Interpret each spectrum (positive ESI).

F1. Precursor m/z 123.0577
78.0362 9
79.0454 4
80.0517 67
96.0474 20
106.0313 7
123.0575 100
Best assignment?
Neutral losses: HCN to 96.0474, HNCO to 80.0517, CH3NO to 78.0362. Retention time: 2.1 min.

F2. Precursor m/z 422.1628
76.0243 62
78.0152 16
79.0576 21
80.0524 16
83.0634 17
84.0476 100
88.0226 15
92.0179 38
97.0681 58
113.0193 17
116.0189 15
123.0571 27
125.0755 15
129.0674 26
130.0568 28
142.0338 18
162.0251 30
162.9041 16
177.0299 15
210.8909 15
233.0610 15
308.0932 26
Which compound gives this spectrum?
Ion formula probably C16H28N3O8S+. This scan alone may not settle the call. Retention time: 2.1 min.

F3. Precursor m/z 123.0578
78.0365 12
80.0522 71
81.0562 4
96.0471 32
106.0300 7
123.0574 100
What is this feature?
Neutral losses: HCN to 96.0471, HNCO to 80.0522, CH3NO to 78.0365. Retention time: 2.1 min.

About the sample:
Source: Mus musculus
Acquired on: maXis
Preparation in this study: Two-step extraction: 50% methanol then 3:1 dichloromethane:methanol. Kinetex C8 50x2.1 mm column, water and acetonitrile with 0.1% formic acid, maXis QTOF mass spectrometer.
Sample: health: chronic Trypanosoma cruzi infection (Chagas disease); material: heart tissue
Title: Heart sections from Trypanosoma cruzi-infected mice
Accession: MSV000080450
